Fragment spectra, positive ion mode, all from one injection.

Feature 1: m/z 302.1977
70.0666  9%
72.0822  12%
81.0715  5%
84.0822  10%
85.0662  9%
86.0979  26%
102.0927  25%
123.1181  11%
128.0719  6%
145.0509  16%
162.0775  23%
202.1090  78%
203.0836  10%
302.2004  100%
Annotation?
Tentative formulas, best first: C15H28NO5+ (89% of fragment height). If right, neutral C15H27NO5, [M+H]+. Assuming C15H28NO5+: assigned ions: 202.1090 C9H16NO4+, 162.0775 C6H12NO4+, 145.0509 C6H9O4+, 128.0719 C6H10NO2+, 123.1181 C9H15+, 102.0927 C5H12NO+, 86.0979 C5H12N+, 85.0662 C5H9O+, 84.0822 C5H10N+, 81.0715 C6H9+, 72.0822 C4H10N+, 70.0666 C4H8N+. RT 2.6 min.

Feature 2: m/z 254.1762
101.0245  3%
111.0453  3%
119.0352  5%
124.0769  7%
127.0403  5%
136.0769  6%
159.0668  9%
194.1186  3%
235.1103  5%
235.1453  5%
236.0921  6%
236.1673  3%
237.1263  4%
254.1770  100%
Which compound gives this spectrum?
Ion formula probably C14H24NO3+. RT 2.5 min.
Peaks: 101.0245 = C4H5O3+; 111.0453 = C6H7O2+; 124.0769 = C7H10NO+; 127.0403 = C6H7O3+; 136.0769 = C8H10NO+; 236.1673 = C14H22NO2+ (H2O lost); 254.1770 = C14H24NO3+ precursor

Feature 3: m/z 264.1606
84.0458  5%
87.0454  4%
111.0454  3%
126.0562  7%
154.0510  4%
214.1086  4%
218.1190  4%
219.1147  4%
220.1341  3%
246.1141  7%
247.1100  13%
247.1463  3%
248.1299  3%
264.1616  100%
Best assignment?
Ion formula probably C15H22NO3+. This scan alone may not settle the call. RT 2.6 min.
Peaks: 84.0458 = C4H6NO+; 87.0454 = C4H7O2+; 111.0454 = C6H7O2+; 126.0562 = C6H8NO2+; 154.0510 = C7H8NO3+; 218.1190 = C13H16NO2+ (C2H6O lost); 248.1299 = C14H18NO3+ (CH4 lost); 264.1616 = C15H22NO3+ precursor

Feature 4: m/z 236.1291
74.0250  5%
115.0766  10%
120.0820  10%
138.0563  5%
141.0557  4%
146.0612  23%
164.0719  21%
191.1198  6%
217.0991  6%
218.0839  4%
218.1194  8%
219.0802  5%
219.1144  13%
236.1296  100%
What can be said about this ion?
Likely formula C13H17NO3 ([M+H]+, ion C13H18NO3+). RT 2.6 min.
Peaks: 74.0250 = C2H4NO2+; 115.0766 = C6H11O2+; 120.0820 = C8H10N+; 138.0563 = C7H8NO2+ (C6H10O lost); 141.0557 = C7H9O3+ (C6H9N lost); 146.0612 = C9H8NO+ (C4H10O2 lost); 164.0719 = C9H10NO2+ (C4H8O lost); 218.1194 = C13H16NO2+ (H2O lost); 236.1296 = C13H18NO3+ precursor

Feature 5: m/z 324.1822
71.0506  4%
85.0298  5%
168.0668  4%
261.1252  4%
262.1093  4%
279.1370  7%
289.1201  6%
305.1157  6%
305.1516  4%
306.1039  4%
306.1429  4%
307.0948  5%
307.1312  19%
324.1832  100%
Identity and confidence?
Fragments with one fitting formula: 85.0298 C4H5O2+, 71.0506 C4H7O+. RT 2.6 min.

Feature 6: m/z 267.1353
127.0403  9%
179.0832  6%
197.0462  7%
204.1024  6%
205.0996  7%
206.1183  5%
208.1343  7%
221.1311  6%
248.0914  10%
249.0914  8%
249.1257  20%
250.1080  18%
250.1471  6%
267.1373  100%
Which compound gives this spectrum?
Ion formula probably C13H19N2O4+. RT 2.5 min.
Peaks: 127.0403 = C6H7O3+; 179.0832 = C9H11N2O2+ (C4H8O2 lost); 205.0996 = C11H13N2O2+ (C2H6O2 lost); 221.1311 = C12H17N2O2+ (CH2O2 lost); 249.1257 = C13H17N2O3+ (H2O lost); 267.1373 = C13H19N2O4+ precursor

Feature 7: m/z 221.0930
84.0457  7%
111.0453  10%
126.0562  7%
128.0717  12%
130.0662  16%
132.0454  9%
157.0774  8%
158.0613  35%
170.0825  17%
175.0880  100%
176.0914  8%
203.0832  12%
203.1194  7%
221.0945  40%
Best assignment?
[M+H]+ of C11H12N2O3; a weak lead is Oxindolylalanine, NC(CC1C(=O)Nc2ccccc21)C(=O)O or something close to it. RT 2.5 min.
Peaks: 84.0457 = C4H6NO+; 111.0453 = C6H7O2+; 126.0562 = C6H8NO2+ (C5H5NO lost); 128.0717 = C6H10NO2+ (C5H3NO lost); 130.0662 = C9H8N+ (C2H5NO3 lost); 132.0454 = C8H6NO+ (C3H7NO2 lost); 157.0774 = C10H9N2+ (CH2O2 + H2O lost); 158.0613 = C10H8NO+ (CH5NO2 lost); 175.0880 = C10H11N2O+ (CH2O2 lost); 203.0832 = C11H11N2O2+ (H2O lost); 221.0945 = C11H13N2O3+ precursor
Structure candidates for C11H12N2O3 [M+H]+, most likely first: Oxindolylalanine, NC(CC1C(=O)Nc2ccccc21)C(=O)O, p=0.21; not listed, p=0.79

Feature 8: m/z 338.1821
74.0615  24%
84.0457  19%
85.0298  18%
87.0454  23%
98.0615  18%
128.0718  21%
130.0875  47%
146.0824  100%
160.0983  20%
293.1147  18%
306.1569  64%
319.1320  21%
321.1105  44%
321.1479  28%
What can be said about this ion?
Likely formula C14H27NO8 ([M+H]+, ion C14H28NO8+). RT 2.6 min.
Peaks: 74.0615 = C3H8NO+; 84.0457 = C4H6NO+; 85.0298 = C4H5O2+; 87.0454 = C4H7O2+; 98.0615 = C5H8NO+; 128.0718 = C6H10NO2+; 130.0875 = C6H12NO2+; 146.0824 = C6H12NO3+; 160.0983 = C7H14NO3+; 306.1569 = C13H24NO7+ (CH4O lost)

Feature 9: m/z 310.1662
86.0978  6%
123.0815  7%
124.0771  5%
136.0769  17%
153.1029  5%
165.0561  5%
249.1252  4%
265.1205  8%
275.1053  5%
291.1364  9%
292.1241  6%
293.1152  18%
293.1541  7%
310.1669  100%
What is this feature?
Fragments with one fitting formula: 124.0771 C7H10NO+, 86.0978 C5H12N+. RT 2.5 min.

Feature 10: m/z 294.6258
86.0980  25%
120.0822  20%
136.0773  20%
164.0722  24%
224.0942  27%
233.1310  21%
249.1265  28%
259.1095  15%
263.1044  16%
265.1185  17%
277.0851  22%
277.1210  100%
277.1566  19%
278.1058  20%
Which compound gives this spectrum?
Fragments with one fitting formula: 86.0980 C5H12N+. RT 2.7 min.

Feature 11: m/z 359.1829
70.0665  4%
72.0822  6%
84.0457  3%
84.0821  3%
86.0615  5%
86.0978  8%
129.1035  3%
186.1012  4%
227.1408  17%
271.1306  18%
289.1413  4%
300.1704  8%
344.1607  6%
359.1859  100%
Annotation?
Likely formula C16H26N2O7 ([M+H]+, ion C16H27N2O7+). RT 2.6 min.
Peaks: 70.0665 = C4H8N+; 72.0822 = C4H10N+; 84.0457 = C4H6NO+; 84.0821 = C5H10N+; 86.0615 = C4H8NO+; 86.0978 = C5H12N+; 129.1035 = C6H13N2O+; 227.1408 = C11H19N2O3+; 271.1306 = C12H19N2O5+ (C4H8O2 lost); 289.1413 = C12H21N2O6+ (C4H6O lost); 300.1704 = C14H24N2O5+•; 344.1607 = C15H24N2O7+•; 359.1859 = C16H27N2O7+ precursor

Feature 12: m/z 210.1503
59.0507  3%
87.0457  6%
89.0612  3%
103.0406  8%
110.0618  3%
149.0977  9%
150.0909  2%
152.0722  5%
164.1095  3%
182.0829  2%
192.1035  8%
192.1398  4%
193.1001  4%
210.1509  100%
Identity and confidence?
Likely formula C12H19NO2 ([M+H]+, ion C12H20NO2+). RT 2.7 min.
Peaks: 59.0507 = C3H7O+; 87.0457 = C4H7O2+; 110.0618 = C6H8NO+; 149.0977 = C10H13O+ (C2H7NO lost); 152.0722 = C8H10NO2+ (C4H10 lost); 164.1095 = C10H14NO+ (C2H6O lost); 192.1398 = C12H18NO+ (H2O lost); 210.1509 = C12H20NO2+ precursor

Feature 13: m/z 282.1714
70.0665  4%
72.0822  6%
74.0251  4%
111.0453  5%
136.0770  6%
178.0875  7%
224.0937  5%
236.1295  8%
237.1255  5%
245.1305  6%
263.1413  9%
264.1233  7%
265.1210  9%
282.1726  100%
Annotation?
Ion formula probably C15H24NO4+. RT 2.5 min.
Peaks: 70.0665 = C4H8N+; 72.0822 = C4H10N+; 74.0251 = C2H4NO2+; 111.0453 = C6H7O2+; 136.0770 = C8H10NO+; 178.0875 = C10H12NO2+; 224.0937 = C11H14NO4+ (C4H10 lost); 282.1726 = C15H24NO4+ precursor

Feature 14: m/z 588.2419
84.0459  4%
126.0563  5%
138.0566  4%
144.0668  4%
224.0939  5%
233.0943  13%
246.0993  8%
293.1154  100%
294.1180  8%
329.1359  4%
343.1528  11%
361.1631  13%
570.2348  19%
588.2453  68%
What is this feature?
Losses from the precursor: H2O to 570.2348. Tentative formulas, best first: C29H38N3O8S+ (97% of fragment height). RT 2.5 min.

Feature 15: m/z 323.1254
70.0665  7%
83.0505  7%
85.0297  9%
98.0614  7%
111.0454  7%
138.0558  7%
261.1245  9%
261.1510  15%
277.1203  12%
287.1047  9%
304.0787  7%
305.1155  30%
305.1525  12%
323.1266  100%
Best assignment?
Ion formula probably C15H19N2O6+. RT 2.6 min.
Peaks: 70.0665 = C4H8N+; 83.0505 = C5H7O+; 85.0297 = C4H5O2+; 98.0614 = C5H8NO+; 111.0454 = C6H7O2+; 138.0558 = C7H8NO2+; 277.1203 = C14H17N2O4+ (CH2O2 lost); 287.1047 = C15H15N2O4+ (2 H2O lost); 305.1155 = C15H17N2O5+ (H2O lost); 323.1266 = C15H19N2O6+ precursor

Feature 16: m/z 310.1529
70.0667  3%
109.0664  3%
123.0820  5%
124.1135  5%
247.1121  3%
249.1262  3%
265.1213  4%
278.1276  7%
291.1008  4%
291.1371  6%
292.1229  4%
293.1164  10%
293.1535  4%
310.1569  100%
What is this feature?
Losses from the precursor: CH4O to 278.1276. Fragments with one fitting formula: 124.1135 C8H14N+, 109.0664 C7H9O+, 70.0667 C4H8N+. RT 2.8 min.

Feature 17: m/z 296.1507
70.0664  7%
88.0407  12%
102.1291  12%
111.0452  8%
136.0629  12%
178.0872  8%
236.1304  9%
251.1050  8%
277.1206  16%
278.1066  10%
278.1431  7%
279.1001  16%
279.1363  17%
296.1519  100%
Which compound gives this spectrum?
Ion formula probably C15H22NO5+. This scan alone may not settle the call. RT 2.6 min.
Peaks: 70.0664 = C4H8N+; 88.0407 = C3H6NO2+; 102.1291 = C6H16N+; 111.0452 = C6H7O2+; 136.0629 = C4H10NO4+; 178.0872 = C10H12NO2+; 236.1304 = C13H18NO3+ (C2H4O2 lost); 278.1431 = C15H20NO4+ (H2O lost); 296.1519 = C15H22NO5+ precursor

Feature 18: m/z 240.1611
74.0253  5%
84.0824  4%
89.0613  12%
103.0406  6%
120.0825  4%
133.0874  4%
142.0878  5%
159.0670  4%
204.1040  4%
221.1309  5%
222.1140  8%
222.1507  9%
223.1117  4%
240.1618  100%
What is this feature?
Likely formula C13H21NO3 ([M+H]+, ion C13H22NO3+). RT 2.7 min.
Peaks: 74.0253 = C2H4NO2+; 84.0824 = C5H10N+; 103.0406 = C4H7O3+; 120.0825 = C8H10N+; 142.0878 = C7H12NO2+ (C6H10O lost); 222.1507 = C13H20NO2+ (H2O lost); 240.1618 = C13H22NO3+ precursor

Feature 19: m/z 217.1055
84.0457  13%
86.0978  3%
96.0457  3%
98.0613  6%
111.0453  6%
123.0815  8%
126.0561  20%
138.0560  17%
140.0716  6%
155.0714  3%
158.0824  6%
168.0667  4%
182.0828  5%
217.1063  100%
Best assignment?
Fragments with one fitting formula: 98.0613 C5H8NO+, 96.0457 C5H6NO+, 86.0978 C5H12N+, 84.0457 C4H6NO+. RT 2.6 min.

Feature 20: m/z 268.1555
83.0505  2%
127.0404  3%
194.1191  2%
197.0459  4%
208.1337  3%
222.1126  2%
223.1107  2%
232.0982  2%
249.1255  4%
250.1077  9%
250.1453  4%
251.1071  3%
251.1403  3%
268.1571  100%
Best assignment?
Ion formula probably C14H22NO4+. Another ion of the same compound would help confirm this. RT 2.5 min.

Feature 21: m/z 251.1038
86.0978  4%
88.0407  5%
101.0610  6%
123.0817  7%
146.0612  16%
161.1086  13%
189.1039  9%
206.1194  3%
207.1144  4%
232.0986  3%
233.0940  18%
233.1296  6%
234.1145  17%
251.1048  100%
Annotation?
Likely formula C12H14N2O4 ([M+H]+, ion C12H15N2O4+). RT 2.6 min.
Peaks: 88.0407 = C3H6NO2+; 101.0610 = C5H9O2+; 146.0612 = C9H8NO+; 161.1086 = C10H13N2+ (C2H2O4 lost); 189.1039 = C11H13N2O+ (CH2O3 lost); 207.1144 = C11H15N2O2+ (CO2 lost); 233.0940 = C12H13N2O3+ (H2O lost); 251.1048 = C12H15N2O4+ precursor

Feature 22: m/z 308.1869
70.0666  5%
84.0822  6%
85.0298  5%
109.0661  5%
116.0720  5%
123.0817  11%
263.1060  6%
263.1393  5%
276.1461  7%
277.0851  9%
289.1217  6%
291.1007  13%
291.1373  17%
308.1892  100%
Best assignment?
Fragments with one fitting formula: 116.0720 C5H10NO2+, 109.0661 C7H9O+, 85.0298 C4H5O2+, 84.0822 C5H10N+, 70.0666 C4H8N+. RT 2.6 min.

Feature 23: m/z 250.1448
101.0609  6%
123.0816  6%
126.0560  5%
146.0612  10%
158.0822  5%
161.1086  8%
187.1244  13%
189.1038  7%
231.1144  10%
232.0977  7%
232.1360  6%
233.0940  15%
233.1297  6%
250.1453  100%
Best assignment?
The ion is C14H20NO3+. RT 2.6 min.

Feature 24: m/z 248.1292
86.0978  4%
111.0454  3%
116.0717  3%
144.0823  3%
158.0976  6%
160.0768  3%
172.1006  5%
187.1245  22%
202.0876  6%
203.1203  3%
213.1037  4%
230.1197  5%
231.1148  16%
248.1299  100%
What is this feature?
Ion formula probably C14H18NO3+. RT 2.6 min.

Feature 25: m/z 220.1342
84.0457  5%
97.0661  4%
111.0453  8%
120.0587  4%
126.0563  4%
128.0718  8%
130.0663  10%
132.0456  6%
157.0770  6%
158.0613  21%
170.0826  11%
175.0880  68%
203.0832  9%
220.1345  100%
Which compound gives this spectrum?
Likely formula C13H17NO2 ([M+H]+, ion C13H18NO2+). RT 2.6 min.

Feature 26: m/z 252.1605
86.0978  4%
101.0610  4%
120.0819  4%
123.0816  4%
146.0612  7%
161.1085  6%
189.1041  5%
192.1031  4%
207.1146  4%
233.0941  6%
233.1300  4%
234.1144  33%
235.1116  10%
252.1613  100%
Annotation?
Fragments with one fitting formula: 120.0819 C8H10N+, 101.0610 C5H9O2+, 86.0978 C5H12N+. RT 2.6 min.

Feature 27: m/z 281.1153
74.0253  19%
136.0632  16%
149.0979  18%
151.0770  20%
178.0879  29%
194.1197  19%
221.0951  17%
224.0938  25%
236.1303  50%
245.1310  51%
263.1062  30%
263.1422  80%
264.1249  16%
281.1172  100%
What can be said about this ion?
Likely formula C13H16N2O5 ([M+H]+, ion C13H17N2O5+). RT 2.8 min.
Peaks: 74.0253 = C2H4NO2+; 149.0979 = C10H13O+; 151.0770 = C9H11O2+; 178.0879 = C10H12NO2+; 194.1197 = C11H16NO2+ (C2HNO3 lost); 221.0951 = C11H13N2O3+ (C2H4O2 lost); 224.0938 = C11H14NO4+ (C2H3NO lost); 263.1062 = C13H15N2O4+ (H2O lost); 281.1172 = C13H17N2O5+ precursor

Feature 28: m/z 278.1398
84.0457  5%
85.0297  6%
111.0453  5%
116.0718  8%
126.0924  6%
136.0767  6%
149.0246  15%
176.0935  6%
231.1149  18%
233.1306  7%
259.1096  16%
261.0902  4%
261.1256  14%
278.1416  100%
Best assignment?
Fragments with one fitting formula: 116.0718 C5H10NO2+, 111.0453 C6H7O2+, 85.0297 C4H5O2+, 84.0457 C4H6NO+. RT 2.6 min.

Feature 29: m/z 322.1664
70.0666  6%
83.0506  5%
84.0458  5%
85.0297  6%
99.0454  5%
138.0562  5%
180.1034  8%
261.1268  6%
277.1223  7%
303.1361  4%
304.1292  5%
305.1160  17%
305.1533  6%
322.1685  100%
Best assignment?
Ion formula probably C17H24NO5+. This spectrum alone may not be enough to confirm it. RT 2.5 min.
Peaks: 70.0666 = C4H8N+; 83.0506 = C5H7O+; 84.0458 = C4H6NO+; 85.0297 = C4H5O2+; 99.0454 = C5H7O2+; 138.0562 = C7H8NO2+; 180.1034 = C10H14NO2+; 322.1685 = C17H24NO5+ precursor

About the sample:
Listed for the study as a whole: Synechococcus, environmental samples
MS platform: Q Exactive
This injection: material: marine DOM; method: Pos mode, MS2
Study: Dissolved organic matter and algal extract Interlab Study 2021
Keywords: Marine water, Phytoplankton
